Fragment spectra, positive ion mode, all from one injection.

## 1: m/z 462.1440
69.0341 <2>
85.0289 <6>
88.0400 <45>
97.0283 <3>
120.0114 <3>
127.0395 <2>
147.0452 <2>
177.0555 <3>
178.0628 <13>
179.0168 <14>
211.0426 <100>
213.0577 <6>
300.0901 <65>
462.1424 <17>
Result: Neutral losses: C6H10O5 to 300.0901. Small ions: 85.0289 C4H5O2+. Formula: undetermined. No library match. Elutes at 8.6 min.

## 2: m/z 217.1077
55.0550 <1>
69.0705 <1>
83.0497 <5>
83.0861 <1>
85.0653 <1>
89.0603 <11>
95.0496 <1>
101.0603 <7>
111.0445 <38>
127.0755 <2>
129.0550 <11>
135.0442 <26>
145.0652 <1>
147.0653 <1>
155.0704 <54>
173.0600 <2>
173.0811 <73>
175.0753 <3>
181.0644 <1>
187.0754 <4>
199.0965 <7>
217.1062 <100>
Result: Tentatively Lactone G (AA-DEG), O=C1CCCCC(=O)OCCOCCO1 (C10H16O5, [M+H]+). Elutes at 8.8 min.
Chance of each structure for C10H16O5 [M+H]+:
- Lactone G (AA-DEG), O=C1CCCCC(=O)OCCOCCO1 0.61
- not listed 0.39
Peaks:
- m/z 217.1062 precursor
- m/z 199.0965 C10H15O4+ (loss of H2O)
- m/z 173.0811 C8H13O4+ (loss of C2H4O)
- m/z 155.0704 C8H11O3+ (loss of C2H6O2)
- m/z 135.0442 C8H7O2+ (loss of C2H10O3)
- m/z 129.0550 C6H9O3+ (loss of C4H8O2)
- m/z 111.0445 C6H7O2+
- m/z 101.0603 C5H9O2+
- m/z 89.0603 C4H9O2+
- m/z 83.0497 C5H7O+

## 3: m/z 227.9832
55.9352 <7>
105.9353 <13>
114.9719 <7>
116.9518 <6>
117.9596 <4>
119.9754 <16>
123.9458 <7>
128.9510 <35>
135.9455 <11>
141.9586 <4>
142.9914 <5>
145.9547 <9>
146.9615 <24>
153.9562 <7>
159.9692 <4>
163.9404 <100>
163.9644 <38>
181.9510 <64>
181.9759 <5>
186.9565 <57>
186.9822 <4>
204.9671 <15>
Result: Likely inorganic or metal-containing ion. Elutes at 8.3 min.

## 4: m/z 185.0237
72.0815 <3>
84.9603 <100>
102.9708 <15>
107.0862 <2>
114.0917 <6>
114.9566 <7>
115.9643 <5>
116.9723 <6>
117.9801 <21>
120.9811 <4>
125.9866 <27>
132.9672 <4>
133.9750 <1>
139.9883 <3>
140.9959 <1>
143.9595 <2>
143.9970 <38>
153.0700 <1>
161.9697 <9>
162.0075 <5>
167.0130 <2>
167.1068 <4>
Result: Likely inorganic or metal-containing ion. Elutes at 8.3 min.

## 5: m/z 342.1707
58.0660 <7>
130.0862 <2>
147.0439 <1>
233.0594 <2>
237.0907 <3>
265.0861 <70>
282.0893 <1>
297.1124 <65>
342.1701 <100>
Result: The ion is C20H24NO4+. Likely class: Aporphines. Elutes at 8.7 min.
Chance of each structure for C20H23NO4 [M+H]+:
- Magnoflorine, COc1cc2c3c(c1[O-])-c1c(ccc(OC)c1O)CC3[N+](C)(C)CC2 0.30
- not listed 0.70
Peaks:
- m/z 342.1701 precursor
- m/z 297.1124 C18H17O4+ (loss of C2H7N)
- m/z 265.0861 C17H13O3+ (loss of C3H11NO)
- m/z 58.0660 C3H8N+

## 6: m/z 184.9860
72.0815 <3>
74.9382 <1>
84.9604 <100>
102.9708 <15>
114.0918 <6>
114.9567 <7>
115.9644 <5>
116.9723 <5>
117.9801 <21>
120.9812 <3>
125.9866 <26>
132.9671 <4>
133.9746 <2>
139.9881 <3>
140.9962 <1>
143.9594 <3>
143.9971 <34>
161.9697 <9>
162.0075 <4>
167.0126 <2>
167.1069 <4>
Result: Likely inorganic or metal-containing ion. Elutes at 8.4 min.

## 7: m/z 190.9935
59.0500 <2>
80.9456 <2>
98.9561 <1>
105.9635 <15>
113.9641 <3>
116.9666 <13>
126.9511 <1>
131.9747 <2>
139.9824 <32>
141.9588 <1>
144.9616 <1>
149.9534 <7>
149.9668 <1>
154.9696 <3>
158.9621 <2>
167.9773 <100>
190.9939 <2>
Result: Likely inorganic or metal-containing ion. Elutes at 8.5 min.

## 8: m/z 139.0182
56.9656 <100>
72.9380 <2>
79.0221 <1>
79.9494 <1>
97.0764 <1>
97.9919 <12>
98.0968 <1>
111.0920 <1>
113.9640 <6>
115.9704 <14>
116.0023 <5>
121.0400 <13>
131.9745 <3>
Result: Reads as calcium adduct ion (CaC4H7N2O+). This scan alone may not settle the call. Elutes at 8.4 min.

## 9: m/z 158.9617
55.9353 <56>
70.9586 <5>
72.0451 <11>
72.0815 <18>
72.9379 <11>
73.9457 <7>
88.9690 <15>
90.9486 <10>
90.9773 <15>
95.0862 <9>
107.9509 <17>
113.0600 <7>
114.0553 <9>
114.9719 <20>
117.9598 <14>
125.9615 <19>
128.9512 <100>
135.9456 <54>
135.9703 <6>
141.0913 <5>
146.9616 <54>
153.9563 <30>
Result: Likely inorganic or metal-containing ion. Elutes at 8.4 min.

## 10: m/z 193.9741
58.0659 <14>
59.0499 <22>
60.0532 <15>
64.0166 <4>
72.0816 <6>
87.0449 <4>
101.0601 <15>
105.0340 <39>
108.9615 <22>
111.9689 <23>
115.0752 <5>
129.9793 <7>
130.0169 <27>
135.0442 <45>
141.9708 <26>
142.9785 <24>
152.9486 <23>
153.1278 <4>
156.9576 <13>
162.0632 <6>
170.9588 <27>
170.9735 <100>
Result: Formula: undetermined. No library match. Elutes at 8.7 min.

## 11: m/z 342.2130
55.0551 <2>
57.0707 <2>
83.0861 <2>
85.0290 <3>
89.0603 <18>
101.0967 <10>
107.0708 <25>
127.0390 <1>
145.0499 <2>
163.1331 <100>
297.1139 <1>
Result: Likely CCCCOCCOCCOC1OC(CO)C(O)C(O)C1O or a close isomer (C14H28O8, [M+NH4]+). Likely class: Organooxygen compounds. Elutes at 8.4 min.
Chance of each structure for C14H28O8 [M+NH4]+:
- CCCCOCCOCCOC1OC(CO)C(O)C(O)C1O 0.74
- not listed 0.26
Peaks:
- m/z 163.1331 C8H19O3+
- m/z 107.0708 C4H11O3+
- m/z 101.0967 C6H13O+
- m/z 89.0603 C4H9O2+

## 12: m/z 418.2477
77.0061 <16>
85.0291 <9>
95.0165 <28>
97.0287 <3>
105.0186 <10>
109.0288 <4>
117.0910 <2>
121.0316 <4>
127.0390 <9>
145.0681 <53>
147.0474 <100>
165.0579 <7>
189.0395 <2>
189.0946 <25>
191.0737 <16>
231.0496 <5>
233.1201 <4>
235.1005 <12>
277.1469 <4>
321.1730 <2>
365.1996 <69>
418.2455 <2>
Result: Small ions: 127.0390 C6H7O3+, 105.0186 C3H5O4+. Formula: undetermined. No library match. Elutes at 8.9 min.

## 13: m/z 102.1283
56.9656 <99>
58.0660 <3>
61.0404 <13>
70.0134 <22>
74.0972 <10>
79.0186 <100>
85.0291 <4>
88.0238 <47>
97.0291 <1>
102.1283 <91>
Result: Tentative composition C6H16N+. The call may need more than this one scan. Some main peaks are unassigned, so the spectrum may be mixed. Elutes at 8.5 min.

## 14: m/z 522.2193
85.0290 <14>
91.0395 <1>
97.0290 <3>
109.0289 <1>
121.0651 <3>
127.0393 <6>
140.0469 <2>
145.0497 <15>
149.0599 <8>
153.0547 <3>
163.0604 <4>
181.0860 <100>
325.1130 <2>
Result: Tentatively C=CCc1cc(OC)c(OC2OC(CO)C(O)C(O)C2O)c(OC2OC(CO)C(O)C(O)C2O)c1 or a related isomer (C22H32O13, [M+NH4]+). Elutes at 8.8 min.
Peaks:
- m/z 181.0860 C10H13O3+
- m/z 149.0599 C9H9O2+
- m/z 145.0497 C6H9O4+
- m/z 127.0393 C6H7O3+
- m/z 85.0290 C4H5O2+

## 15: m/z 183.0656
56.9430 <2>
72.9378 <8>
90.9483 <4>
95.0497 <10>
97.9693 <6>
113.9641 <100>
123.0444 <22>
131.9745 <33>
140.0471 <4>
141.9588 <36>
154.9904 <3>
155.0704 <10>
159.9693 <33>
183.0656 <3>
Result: Likely formula C9H10O4 ([M+H]+, ion C9H11O4+). Some main peaks are unassigned, so the spectrum may be mixed. Elutes at 8.7 min.

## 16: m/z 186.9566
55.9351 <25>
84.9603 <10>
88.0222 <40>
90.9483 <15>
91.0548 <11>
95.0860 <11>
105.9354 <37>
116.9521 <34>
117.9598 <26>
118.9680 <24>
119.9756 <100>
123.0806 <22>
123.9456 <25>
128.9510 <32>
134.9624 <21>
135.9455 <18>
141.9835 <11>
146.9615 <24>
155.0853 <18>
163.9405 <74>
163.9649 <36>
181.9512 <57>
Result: Likely inorganic or metal-containing ion. Elutes at 8.3 min.

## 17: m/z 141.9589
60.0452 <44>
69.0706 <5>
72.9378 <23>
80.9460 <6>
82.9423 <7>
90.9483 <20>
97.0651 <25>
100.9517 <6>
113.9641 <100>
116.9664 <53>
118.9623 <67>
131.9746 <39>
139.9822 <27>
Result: Likely inorganic or metal-containing ion. Elutes at 8.6 min.

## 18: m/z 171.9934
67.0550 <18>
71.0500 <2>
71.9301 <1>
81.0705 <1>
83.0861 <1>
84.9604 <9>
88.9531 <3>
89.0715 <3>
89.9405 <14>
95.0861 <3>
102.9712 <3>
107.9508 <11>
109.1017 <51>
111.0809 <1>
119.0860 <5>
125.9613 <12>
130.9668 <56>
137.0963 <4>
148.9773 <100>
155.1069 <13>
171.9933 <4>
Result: Reads as iron adduct ion (FeC4H8N2O2+). Elutes at 8.6 min.

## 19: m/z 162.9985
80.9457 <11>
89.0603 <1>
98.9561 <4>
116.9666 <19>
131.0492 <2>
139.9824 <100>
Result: Likely inorganic or metal-containing ion. Elutes at 8.9 min.

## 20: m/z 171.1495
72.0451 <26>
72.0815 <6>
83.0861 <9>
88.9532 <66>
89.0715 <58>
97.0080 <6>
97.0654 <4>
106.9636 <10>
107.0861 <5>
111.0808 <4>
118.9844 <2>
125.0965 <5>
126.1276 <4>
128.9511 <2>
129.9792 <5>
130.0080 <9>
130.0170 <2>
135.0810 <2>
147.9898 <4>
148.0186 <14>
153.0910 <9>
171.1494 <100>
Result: The ion is C9H19N2O+. Elutes at 8.3 min.

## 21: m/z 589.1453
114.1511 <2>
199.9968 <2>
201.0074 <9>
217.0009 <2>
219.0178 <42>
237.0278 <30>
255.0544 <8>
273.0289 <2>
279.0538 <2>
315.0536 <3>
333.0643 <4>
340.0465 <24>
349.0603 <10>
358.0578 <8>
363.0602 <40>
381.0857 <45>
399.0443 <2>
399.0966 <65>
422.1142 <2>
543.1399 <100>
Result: Tentative composition C26H28NaO14+. What was isolated is the M+2 isotope of that ion. Elutes at 8.8 min.

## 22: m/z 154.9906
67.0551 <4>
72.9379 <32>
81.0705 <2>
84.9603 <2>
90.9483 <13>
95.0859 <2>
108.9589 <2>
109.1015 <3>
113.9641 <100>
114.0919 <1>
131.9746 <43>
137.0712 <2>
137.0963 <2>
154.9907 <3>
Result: Likely inorganic or metal-containing ion. Elutes at 8.4 min.

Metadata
Sample origin: Piper sarmentosum
Mass spectrometer: Q Exactive
This injection: material: stem
Project: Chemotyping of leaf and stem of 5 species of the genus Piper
